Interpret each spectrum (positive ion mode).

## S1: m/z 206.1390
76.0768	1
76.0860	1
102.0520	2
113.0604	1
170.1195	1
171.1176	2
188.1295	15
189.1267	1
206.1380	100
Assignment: [M+H]+ of C9H19NO4; a weak lead is Dexpanthenol, CC(C)(CO)C(O)C(=O)NCCCO or something close to it. RT = 8.6 min.
Peak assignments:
- 206.1380 = C9H20NO4+ (precursor)
- 188.1295 = C9H18NO3+ loss of H2O
- 113.0604 = C6H9O2+ loss of C3H11NO2
- 76.0768 = C3H10NO+
Chance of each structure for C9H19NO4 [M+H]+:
- Dexpanthenol, CC(C)(CO)C(O)C(=O)NCCCO (34%)
- 2,4-dihydroxy-N-(3-hydroxypropyl)-2,3-dimethylbutanamide, CC(CO)C(C)(O)C(=O)NCCCO (6%)
- CC(O)CNC(=O)C(O)C(C)(C)CO (in silico) (3%)
- other (57%)

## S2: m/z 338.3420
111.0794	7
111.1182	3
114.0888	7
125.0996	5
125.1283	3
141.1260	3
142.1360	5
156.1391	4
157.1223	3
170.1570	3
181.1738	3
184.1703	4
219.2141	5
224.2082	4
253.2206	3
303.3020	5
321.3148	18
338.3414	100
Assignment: Probably FA 22:1 amide, C22H43NO, as [M+H]+. RT = 8.4 min.
Peak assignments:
- 338.3414 = C22H44NO+ (precursor)
- 321.3148 = C22H41O+ loss of NH3
- 303.3020 = C22H39+ loss of H2O + NH3
- 184.1703 = C11H22NO+
- 156.1391 = C9H18NO+
- 141.1260 = C9H17O+
- 111.1182 = C8H15+
- 111.0794 = C7H11O+

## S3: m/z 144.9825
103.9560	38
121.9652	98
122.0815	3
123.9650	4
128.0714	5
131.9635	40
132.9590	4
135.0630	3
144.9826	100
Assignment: Tentative composition C5H2N2NaS+. A better scan would help confirm this. Some main peaks are unassigned, so the spectrum may be mixed. RT = 8.5 min

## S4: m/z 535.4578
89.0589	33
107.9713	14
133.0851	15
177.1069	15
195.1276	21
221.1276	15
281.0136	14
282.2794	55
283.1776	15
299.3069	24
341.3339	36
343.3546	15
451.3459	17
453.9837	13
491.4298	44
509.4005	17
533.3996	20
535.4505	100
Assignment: Tentative composition C30H63O7+. A better scan would help confirm this. Some main peaks are unassigned, so the spectrum may be mixed. RT = 8.6 min

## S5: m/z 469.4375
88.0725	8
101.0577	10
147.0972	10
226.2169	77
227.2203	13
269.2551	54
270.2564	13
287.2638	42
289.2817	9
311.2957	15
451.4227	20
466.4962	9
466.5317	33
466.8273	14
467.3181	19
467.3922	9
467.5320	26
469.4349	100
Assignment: Composition C28H57N2O3+; not identified further. A better scan would help confirm this. RT = 7.9 min

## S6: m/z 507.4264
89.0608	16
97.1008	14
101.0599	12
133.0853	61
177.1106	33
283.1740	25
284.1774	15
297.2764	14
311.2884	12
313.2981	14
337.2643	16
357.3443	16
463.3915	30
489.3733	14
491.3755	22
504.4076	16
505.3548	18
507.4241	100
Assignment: Composition C28H59O7+; not identified further. A better scan would help confirm this. RT = 8.0 min

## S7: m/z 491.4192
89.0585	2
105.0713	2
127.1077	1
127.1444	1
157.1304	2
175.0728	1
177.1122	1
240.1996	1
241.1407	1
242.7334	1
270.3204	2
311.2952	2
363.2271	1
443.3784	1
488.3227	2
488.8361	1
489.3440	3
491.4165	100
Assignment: Composition C28H56N2NaO3+; not identified further. Another ion of the same compound would help confirm this. RT = 7.9 min

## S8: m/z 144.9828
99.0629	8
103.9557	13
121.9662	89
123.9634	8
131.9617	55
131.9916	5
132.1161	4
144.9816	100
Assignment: Tentative composition C5H2N2NaS+. A better scan would help confirm this. Some main peaks are unassigned, so the spectrum may be mixed. RT = 7.9 min

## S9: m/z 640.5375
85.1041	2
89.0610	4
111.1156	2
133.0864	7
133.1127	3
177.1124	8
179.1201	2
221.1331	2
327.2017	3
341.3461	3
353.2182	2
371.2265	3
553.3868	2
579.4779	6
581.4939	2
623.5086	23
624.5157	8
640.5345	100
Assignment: [M+NH4]+ of C34H70O9; a weak lead is CCCCCCCCCCCCCCCCCCOCCOCCOCCOCCOCCOCCOCCOCCO or something close to it. Class: Organooxygen compounds. RT = 8.6 min.
Peak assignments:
- 640.5345 = C34H74NO9+ (precursor)
- 623.5086 = C34H71O9+ loss of NH3
- 579.4779 = C32H67O8+ loss of C2H7NO
- 371.2265 = C16H35O9+
- 327.2017 = C14H31O8+
- 221.1331 = C17H17+
- 111.1156 = C8H15+
Chance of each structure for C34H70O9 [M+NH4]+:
- CCCCCCCCCCCCCCCCCCOCCOCCOCCOCCOCCOCCOCCOCCO (43%)
- other (57%)

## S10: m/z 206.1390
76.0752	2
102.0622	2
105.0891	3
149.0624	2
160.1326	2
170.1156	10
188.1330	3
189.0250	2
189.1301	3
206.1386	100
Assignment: Tentatively Dexpanthenol, CC(C)(CO)C(O)C(=O)NCCCO (C9H19NO4, [M+H]+). RT = 8.0 min.
Peak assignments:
- 206.1386 = C9H20NO4+ (precursor)
- 170.1156 = C9H16NO2+ loss of 2 H2O
- 160.1326 = C8H18NO2+ loss of CH2O2
- 105.0891 = C5H13O2+
- 76.0752 = C3H10NO+
Chance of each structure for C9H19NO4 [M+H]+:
- Dexpanthenol, CC(C)(CO)C(O)C(=O)NCCCO (61%)
- 6-(3-aminopropoxy)cyclohexane-1,2,4-triol, NCCCOC1CC(O)CC(O)C1O (3%)
- 2-(hydroxymethyl)-6-propylpiperidine-3,4,5-triol, CCCC1NC(CO)C(O)C(O)C1O (3%)
- other (33%)

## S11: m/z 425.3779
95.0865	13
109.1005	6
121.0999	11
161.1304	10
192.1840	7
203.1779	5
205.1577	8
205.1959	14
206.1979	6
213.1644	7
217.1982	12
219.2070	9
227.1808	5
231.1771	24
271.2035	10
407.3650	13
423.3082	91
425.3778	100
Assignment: Composition C30H49O+; not identified further. A better scan would help confirm this. RT = 8.1 min

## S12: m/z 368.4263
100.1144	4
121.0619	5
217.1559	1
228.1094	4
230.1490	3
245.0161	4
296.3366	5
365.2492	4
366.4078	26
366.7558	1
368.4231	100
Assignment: Tentative composition C25H54N+. RT = 7.9 min

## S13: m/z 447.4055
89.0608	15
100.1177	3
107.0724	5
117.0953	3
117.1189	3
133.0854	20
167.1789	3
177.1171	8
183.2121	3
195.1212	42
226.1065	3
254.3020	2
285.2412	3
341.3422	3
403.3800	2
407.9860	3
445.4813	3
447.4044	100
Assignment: C26H55O5+; most likely C26H54O5 as [M+H]+. No structure assigned. RT = 8.6 min.
Peak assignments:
- 447.4044 = C26H55O5+ (precursor)
- 403.3800 = C24H51O4+ loss of C2H4O
- 341.3422 = C22H45O2+
- 195.1212 = C8H19O5+
- 183.2121 = C13H27+
- 167.1789 = C12H23+
Chance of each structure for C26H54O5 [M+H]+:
- 2-[2-[2-(2-octadecoxyethoxy)ethoxy]ethoxy]ethanol, CCCCCCCCCCCCCCCCCCOCCOCCOCCOCCO (49%)
- other (51%)

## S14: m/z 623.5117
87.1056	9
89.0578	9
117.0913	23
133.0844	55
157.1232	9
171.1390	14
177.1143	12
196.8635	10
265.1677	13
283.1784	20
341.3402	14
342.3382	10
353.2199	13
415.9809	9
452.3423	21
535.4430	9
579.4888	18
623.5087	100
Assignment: Tentative composition C34H71O9+. A better scan would help confirm this. RT = 8.6 min

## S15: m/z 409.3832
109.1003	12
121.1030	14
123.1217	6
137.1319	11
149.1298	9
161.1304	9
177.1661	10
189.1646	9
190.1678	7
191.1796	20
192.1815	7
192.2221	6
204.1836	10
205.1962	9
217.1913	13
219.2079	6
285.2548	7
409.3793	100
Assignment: Tentative composition C30H49+. RT = 7.9 min

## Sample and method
Organism or sample type: Homo sapiens
MS platform: maXis
Preparation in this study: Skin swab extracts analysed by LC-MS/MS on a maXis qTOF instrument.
Sample: material: skin swab extract
Title: skin swabs
